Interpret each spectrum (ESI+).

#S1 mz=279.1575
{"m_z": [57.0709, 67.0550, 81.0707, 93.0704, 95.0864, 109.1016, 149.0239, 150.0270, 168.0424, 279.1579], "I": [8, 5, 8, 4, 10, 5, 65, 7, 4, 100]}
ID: C14H24NaO4+; most likely C14H24O4 as [M+Na]+. No structure assigned. It comes off at 855 s.

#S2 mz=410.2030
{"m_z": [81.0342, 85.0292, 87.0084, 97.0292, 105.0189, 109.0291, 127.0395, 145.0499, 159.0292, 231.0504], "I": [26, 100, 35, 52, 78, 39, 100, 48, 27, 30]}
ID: C17H32NO10+; most likely C17H28O10 as [M+NH4]+. No structure assigned. It comes off at 858 s.
Ranked candidates for C17H28O10 [M+NH4]+: CCCCCCCC(=O)OC1OC(COC(=O)CC(=O)O)C(O)C(O)C1O (in silico) 19% | other 81%
Assigned peaks: 159.0292 C6H7O5+ | 145.0499 C6H9O4+ | 127.0395 C6H7O3+ | 109.0291 C6H5O2+ | 105.0189 C3H5O4+ | 97.0292 C5H5O2+ | 87.0084 C3H3O3+ | 85.0292 C4H5O2+ | 81.0342 C5H5O+

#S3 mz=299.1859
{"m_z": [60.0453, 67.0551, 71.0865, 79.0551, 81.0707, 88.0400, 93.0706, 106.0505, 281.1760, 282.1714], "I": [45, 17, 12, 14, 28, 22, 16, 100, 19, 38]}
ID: Mass differences fit H2O to 281.1760. By mass alone: 106.0505 C3H8NO3+, 93.0706 C7H9+, 88.0400 C3H6NO2+, 81.0707 C6H9+, 79.0551 C6H7+. It comes off at 846 s.

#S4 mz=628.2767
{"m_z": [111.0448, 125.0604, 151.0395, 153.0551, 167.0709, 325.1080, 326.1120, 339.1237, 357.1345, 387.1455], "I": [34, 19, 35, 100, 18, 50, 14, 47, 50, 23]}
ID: By mass alone: 153.0551 C8H9O3+, 151.0395 C8H7O3+, 125.0604 C7H9O2+, 111.0448 C6H7O2+. It comes off at 845 s.

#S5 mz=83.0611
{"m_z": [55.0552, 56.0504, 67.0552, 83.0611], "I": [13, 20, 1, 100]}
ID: Ion formula probably C4H7N2+. It comes off at 845 s.
Ranked candidates for C4H6N2 [M+H]+: Fomepizole, Cc1cn[nH]c1 9% | 4-methylimidazole, Cc1cnc[nH]1 7% | 1-Methylimidazole, Cn1ccnc1 5% | 2-Methylimidazole, Cc1ncc[nH]1 4% | other 75%
Assigned peaks: 83.0611 precursor | 56.0504 C3H6N+ (HCN lost)

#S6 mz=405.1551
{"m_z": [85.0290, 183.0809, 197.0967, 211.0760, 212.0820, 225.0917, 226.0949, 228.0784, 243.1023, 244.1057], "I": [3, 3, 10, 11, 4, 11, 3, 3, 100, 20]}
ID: C21H25O8+; most likely C21H24O8 as [M+H]+. No structure assigned. It comes off at 848 s.
Assigned peaks: 243.1023 C15H15O3+ (C6H10O5 lost) | 225.0917 C15H13O2+ (C6H12O6 lost) | 211.0760 C14H11O2+ (C7H14O6 lost) | 197.0967 C14H13O+

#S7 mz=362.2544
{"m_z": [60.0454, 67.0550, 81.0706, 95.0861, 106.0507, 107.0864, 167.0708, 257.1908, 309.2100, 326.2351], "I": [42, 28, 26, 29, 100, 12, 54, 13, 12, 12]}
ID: Ion formula probably C18H36NO6+. This ion alone may not settle the call. It comes off at 846 s.
Assigned peaks: 326.2351 C18H32NO4+ (2 H2O lost) | 167.0708 C9H11O3+ (C9H25NO3 lost) | 107.0864 C8H11+ | 95.0861 C7H11+ | 81.0706 C6H9+ | 67.0550 C5H7+

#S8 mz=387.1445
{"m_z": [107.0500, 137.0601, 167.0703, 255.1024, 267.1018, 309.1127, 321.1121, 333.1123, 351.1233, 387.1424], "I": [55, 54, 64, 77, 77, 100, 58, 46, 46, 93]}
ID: Mass differences fit 2 H2O to 351.1233, C5H8O4 to 255.1024. By mass alone: 107.0500 C7H7O+. It comes off at 850 s.

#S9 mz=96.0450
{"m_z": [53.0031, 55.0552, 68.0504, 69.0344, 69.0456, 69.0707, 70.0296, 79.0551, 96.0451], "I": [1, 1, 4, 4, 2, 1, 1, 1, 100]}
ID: Ion formula probably C5H6NO+. It comes off at 849 s.
Assigned peaks: 96.0451 precursor | 70.0296 C3H4NO+ (C2H2 lost) | 69.0344 C4H5O+ (HCN lost) | 68.0504 C4H6N+ (CO lost) | 53.0031 C3HO+ (C2H5N lost)

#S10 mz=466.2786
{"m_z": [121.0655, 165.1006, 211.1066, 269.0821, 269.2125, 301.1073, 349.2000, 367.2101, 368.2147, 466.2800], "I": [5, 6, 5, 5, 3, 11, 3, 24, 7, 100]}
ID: By mass alone: 121.0655 C8H9O+. It comes off at 856 s.

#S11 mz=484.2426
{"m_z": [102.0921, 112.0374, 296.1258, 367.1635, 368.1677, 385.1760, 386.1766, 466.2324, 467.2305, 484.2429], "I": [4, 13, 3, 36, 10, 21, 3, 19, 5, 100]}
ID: Ion formula probably C24H35N3NaO6+. It comes off at 841 s.
Assigned peaks: 484.2429 precursor | 466.2324 C24H33N3NaO5+ (H2O lost) | 385.1760 C19H26N2NaO5+ (C5H9NO lost) | 296.1258 C13H18N3O5+ (C11H17NaO lost) | 112.0374 C3H7NNaO2+ | 102.0921 C5H12NO+

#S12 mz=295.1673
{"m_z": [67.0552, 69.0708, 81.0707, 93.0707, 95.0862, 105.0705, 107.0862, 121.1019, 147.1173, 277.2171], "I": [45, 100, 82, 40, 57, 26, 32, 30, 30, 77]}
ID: By mass alone: 147.1173 C11H15+, 121.1019 C9H13+, 107.0862 C8H11+, 105.0705 C8H9+, 95.0862 C7H11+, 93.0707 C7H9+, 81.0707 C6H9+, 69.0708 C5H9+. It comes off at 850 s.

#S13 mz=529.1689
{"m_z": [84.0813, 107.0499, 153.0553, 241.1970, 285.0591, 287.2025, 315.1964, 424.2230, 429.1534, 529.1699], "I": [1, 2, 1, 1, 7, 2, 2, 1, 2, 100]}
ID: By mass alone: 153.0553 C8H9O3+, 107.0499 C7H7O+, 84.0813 C5H10N+. Commonly read as 84.0813 (lysine or pipecolate immonium), though other structures fit. Candidate ion formulas, none certain: C22H29N2O13+ (90% of fragment height). It comes off at 856 s.

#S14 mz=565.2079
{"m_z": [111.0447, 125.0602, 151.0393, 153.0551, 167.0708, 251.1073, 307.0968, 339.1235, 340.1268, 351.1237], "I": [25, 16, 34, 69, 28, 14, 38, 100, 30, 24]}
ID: Ion formula probably C31H33O10+. It comes off at 847 s.
Assigned peaks: 351.1237 C21H19O5+ | 339.1235 C20H19O5+ | 251.1073 C17H15O2+ | 167.0708 C9H11O3+ | 153.0551 C8H9O3+ | 151.0393 C8H7O3+ | 125.0602 C7H9O2+ | 111.0447 C6H7O2+

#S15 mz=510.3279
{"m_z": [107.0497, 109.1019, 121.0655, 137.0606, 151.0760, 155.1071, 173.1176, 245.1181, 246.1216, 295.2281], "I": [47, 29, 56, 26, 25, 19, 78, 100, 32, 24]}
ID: C24H48NO10+; most likely C24H44O10 as [M+NH4]+. No structure assigned. A better scan would help confirm this. It comes off at 844 s.
Assigned peaks: 245.1181 C15H17O3+ | 173.1176 C9H17O3+ | 155.1071 C9H15O2+ | 151.0760 C9H11O2+ | 137.0606 C8H9O2+ | 121.0655 C8H9O+ | 109.1019 C8H13+ | 107.0497 C7H7O+

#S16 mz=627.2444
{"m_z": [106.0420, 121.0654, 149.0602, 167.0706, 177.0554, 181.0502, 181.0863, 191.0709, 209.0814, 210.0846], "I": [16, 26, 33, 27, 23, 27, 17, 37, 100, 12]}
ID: Ion formula probably C33H39O12+. It comes off at 852 s.
Assigned peaks: 209.0814 C11H13O4+ | 191.0709 C11H11O3+ | 181.0863 C10H13O3+ | 181.0502 C9H9O4+ | 177.0554 C10H9O3+ | 167.0706 C9H11O3+ | 149.0602 C9H9O2+ | 121.0654 C8H9O+ | 106.0420 C7H6O+•

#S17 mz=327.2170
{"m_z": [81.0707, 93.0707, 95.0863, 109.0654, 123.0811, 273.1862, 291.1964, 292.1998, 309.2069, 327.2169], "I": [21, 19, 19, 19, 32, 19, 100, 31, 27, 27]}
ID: C18H31O5+; most likely C18H30O5 as [M+H]+. No structure assigned. It comes off at 848 s.
Assigned peaks: 327.2169 precursor | 309.2069 C18H29O4+ (H2O lost) | 291.1964 C18H27O3+ (2 H2O lost) | 273.1862 C18H25O2+ (3 H2O lost) | 123.0811 C8H11O+ | 109.0654 C7H9O+ | 95.0863 C7H11+ | 93.0707 C7H9+ | 81.0707 C6H9+

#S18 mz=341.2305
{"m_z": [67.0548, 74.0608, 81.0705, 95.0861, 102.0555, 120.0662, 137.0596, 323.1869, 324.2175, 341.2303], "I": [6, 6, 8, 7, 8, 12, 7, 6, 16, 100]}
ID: By mass alone: 120.0662 C4H10NO3+, 102.0555 C4H8NO2+, 95.0861 C7H11+, 81.0705 C6H9+, 74.0608 C3H8NO+, 67.0548 C5H7+. It comes off at 850 s.

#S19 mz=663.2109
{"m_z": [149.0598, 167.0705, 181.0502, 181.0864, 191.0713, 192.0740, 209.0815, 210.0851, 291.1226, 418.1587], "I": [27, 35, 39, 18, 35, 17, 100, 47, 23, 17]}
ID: C36H36KN2O8+; most likely C36H36N2O8 as [M+K]+. No structure assigned. This ion alone may not settle the call. It comes off at 850 s.
Assigned peaks: 418.1587 C27H25KNO+ | 209.0815 C11H13O4+ | 191.0713 C11H11O3+ | 181.0864 C10H13O3+ | 181.0502 C9H9O4+ | 167.0705 C9H11O3+ | 149.0598 C9H9O2+

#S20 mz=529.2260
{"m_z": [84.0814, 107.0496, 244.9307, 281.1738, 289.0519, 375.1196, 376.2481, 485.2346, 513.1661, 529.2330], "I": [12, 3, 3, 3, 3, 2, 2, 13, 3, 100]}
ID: By mass alone: 107.0496 C7H7O+, 84.0814 C5H10N+. Commonly read as 84.0814 (lysine or pipecolate immonium), though other structures fit. It comes off at 846 s.

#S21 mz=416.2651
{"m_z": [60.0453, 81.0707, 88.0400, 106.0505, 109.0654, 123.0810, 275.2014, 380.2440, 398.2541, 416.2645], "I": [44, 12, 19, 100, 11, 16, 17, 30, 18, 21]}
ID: C21H38NO7+; most likely C21H37NO7 as [M+H]+. No structure assigned. It comes off at 858 s.
Assigned peaks: 416.2645 precursor | 380.2440 C21H34NO5+ (2 H2O lost) | 275.2014 C18H27O2+ (C3H11NO5 lost) | 123.0810 C8H11O+ | 109.0654 C7H9O+ | 106.0505 C3H8NO3+ | 88.0400 C3H6NO2+ | 81.0707 C6H9+ | 60.0453 C2H6NO+

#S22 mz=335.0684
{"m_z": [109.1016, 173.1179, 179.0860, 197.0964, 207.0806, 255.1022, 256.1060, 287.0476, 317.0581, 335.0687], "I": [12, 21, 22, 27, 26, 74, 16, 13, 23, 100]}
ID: Mass differences fit H2O to 317.0581, HPO3 to 255.1022. By mass alone: 109.1016 C8H13+. It comes off at 843 s.

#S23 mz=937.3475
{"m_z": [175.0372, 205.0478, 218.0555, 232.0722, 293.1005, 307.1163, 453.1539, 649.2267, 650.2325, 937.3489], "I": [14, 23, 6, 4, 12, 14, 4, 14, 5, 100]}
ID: C46H58NaO19+; most likely C46H58O19 as [M+Na]+. No structure assigned. It comes off at 853 s.
Assigned peaks: 937.3489 precursor | 453.1539 C23H26NaO8+ | 307.1163 C14H20NaO6+ | 293.1005 C13H18NaO6+ | 232.0722 C11H13NaO4+• | 218.0555 C10H11NaO4+• | 205.0478 C9H10NaO4+ | 175.0372 C8H8NaO3+

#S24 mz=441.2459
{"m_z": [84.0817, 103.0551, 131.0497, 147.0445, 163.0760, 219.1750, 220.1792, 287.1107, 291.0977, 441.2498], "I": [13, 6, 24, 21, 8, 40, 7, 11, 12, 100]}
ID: By mass alone: 103.0551 C8H7+, 84.0817 C5H10N+. Commonly read as 84.0817 (lysine or pipecolate immonium), though other structures fit. It comes off at 844 s.

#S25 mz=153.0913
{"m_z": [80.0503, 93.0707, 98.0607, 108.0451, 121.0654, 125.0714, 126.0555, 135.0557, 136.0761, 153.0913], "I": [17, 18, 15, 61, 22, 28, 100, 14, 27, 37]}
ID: C9H13O2+; most likely C9H12O2 as [M+H]+. No structure assigned. Some main peaks are unassigned, so the spectrum may be mixed. It comes off at 852 s.

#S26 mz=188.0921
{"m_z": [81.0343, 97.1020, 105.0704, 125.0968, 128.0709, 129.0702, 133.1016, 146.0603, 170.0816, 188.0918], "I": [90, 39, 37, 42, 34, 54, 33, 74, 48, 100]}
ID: Ion formula probably C8H14NO4+. It comes off at 848 s.

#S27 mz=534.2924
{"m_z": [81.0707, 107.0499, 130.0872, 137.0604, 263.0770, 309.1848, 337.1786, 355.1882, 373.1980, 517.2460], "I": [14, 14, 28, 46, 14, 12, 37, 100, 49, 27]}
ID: Composition C25H44NO11+; not identified further. A better scan would help confirm this. It comes off at 854 s.

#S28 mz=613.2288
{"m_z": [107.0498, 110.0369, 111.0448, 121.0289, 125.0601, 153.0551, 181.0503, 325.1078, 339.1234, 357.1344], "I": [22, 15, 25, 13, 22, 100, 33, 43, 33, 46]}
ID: C32H37O12+; most likely C32H36O12 as [M+H]+. No structure assigned. It comes off at 843 s.
Ranked candidates for C32H36O12 [M+H]+: COc1cc(C(=O)C(CO)Oc2c(OC)cc(C3Oc4c(OC)cc(C=CCO)cc4C3CO)cc2OC)cc(OC)c1O (in silico) 15% | other 85%
Assigned peaks: 357.1344 C20H21O6+ | 339.1234 C20H19O5+ | 325.1078 C19H17O5+ | 181.0503 C9H9O4+ | 153.0551 C8H9O3+ | 125.0601 C7H9O2+ | 121.0289 C7H5O2+ | 111.0448 C6H7O2+ | 110.0369 C6H6O2+• | 107.0498 C7H7O+

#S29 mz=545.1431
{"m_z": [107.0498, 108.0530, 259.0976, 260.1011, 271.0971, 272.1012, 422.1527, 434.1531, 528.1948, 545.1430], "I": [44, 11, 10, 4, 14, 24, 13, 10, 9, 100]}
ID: Ion formula probably C25H30KO11+. This ion alone may not settle the call. It comes off at 858 s.
Assigned peaks: 545.1430 precursor | 271.0971 C16H15O4+ | 259.0976 C15H15O4+ | 107.0498 C7H7O+

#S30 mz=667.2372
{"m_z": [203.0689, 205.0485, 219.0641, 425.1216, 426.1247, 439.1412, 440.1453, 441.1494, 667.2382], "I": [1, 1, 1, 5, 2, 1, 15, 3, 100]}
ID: Tentatively COc1cc(C(O)C(CO)Oc2c(OC)cc(C3OCC4C(c5cc(OC)c(O)c(OC)c5)OCC34)cc2OC)cc(OC)c1O or a related isomer (C33H40O13, [M+Na]+). It comes off at 851 s.
Ranked candidates for C33H40O13 [M+Na]+: COc1cc(C(O)C(CO)Oc2c(OC)cc(C3OCC4C(c5cc(OC)c(O)c(OC)c5)OCC34)cc2OC)cc(OC)c1O 19% | COc1cc(C2OCC3C(c4cc(OC)c(OC(CO)C(O)c5ccc(OC)c(O)c5OC)c(OC)c4)OCC23)cc(OC)c1O 13% | other 68%
Assigned peaks: 667.2382 precursor | 440.1453 C22H25NaO8+• | 439.1412 C24H23O8+ | 425.1216 C21H22NaO8+ | 219.0641 C10H12NaO4+ | 205.0485 C9H10NaO4+ | 203.0689 C10H12NaO3+

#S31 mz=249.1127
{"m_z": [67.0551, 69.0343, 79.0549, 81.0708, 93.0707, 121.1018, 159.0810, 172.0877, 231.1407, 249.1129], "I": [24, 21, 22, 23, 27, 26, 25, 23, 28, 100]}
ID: Composition C14H17O4+; not identified further. It comes off at 843 s.
Assigned peaks: 249.1129 precursor | 159.0810 C11H11O+ (C3H6O3 lost) | 121.1018 C9H13+ (C5H4O4 lost) | 93.0707 C7H9+ (C7H8O4 lost) | 81.0708 C6H9+ (C8H8O4 lost) | 79.0549 C6H7+ (C8H10O4 lost) | 69.0343 C4H5O+ (C10H12O3 lost) | 67.0551 C5H7+ (C9H10O4 lost)

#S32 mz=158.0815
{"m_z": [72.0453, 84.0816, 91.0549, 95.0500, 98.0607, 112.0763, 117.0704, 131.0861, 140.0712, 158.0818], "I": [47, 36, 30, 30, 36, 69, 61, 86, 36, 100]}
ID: C7H12NO3+; most likely C7H11NO3 as [M+H]+. No structure assigned. It comes off at 847 s.
Assigned peaks: 158.0818 precursor | 140.0712 C7H10NO2+ (H2O lost) | 112.0763 C6H10NO+ (CH2O2 lost) | 98.0607 C5H8NO+ (C2H4O2 lost) | 95.0500 C6H7O+ (CH5NO2 lost) | 84.0816 C5H10N+ (C2H2O3 lost) | 72.0453 C3H6NO+ (C4H6O2 lost)

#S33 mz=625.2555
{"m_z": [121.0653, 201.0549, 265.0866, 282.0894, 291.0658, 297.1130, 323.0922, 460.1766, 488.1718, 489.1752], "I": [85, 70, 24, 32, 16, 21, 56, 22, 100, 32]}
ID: Tentatively Cannabisin D, COc1cc(C2c3cc(O)c(OC)cc3C=C(C(=O)NCCc3ccc(O)cc3)C2C(=O)NCCc2ccc(O)cc2)ccc1O or a related isomer (C36H36N2O8, [M+H]+). It comes off at 847 s.
Ranked candidates for C36H36N2O8 [M+H]+: Cannabisin D, COc1cc(C2c3cc(O)c(OC)cc3C=C(C(=O)NCCc3ccc(O)cc3)C2C(=O)NCCc2ccc(O)cc2)ccc1O 32% | COc1cc(C2c3cc(O)c(OC)cc3C(=CC(=O)NCCc3ccc(O)cc3)C2C(=O)NCCc2ccc(O)cc2)ccc1O 8% | Grossamide or its isomer, COc1cc(C2Oc3c(OC)cc(C=CC(=O)NCCc4ccc(O)cc4)cc3C2C(=O)NCCc2ccc(O)cc2)ccc1O 6% | Heliotropamide, COc1cc(C=C2C(=O)N(CCc3ccc(O)cc3)C(c3ccc(O)c(OC)c3)C2C(=O)NCCc2ccc(O)cc2)ccc1O 3% | COc1cc(C=C(C(=O)NCCc2ccc(O)cc2)C(=Cc2ccc(O)c(OC)c2)C(=O)NCCc2ccc(O)cc2)ccc1O 3% | other 48%
Assigned peaks: 488.1718 C28H26NO7+ (C8H11NO lost) | 460.1766 C27H26NO6+ (C9H11NO2 lost) | 323.0922 C19H15O5+ | 297.1130 C18H17O4+ | 291.0658 C18H11O4+ | 282.0894 C17H14O4+• | 265.0866 C17H13O3+ | 201.0549 C12H9O3+ | 121.0653 C8H9O+

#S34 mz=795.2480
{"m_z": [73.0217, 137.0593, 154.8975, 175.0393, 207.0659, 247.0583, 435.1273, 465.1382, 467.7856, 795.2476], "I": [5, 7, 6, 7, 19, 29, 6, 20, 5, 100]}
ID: C38H44NaO17+; most likely C38H44O17 as [M+Na]+. No structure assigned. A better scan would help confirm this. It comes off at 857 s.
Assigned peaks: 795.2476 precursor | 465.1382 C20H26NaO11+ | 435.1273 C19H24NaO10+ | 247.0583 C11H12NaO5+ | 207.0659 C11H11O4+ | 175.0393 C10H7O3+

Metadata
Source: Cyrtopodium glutiniferum
MS platform: Q Exactive Plus
Preparation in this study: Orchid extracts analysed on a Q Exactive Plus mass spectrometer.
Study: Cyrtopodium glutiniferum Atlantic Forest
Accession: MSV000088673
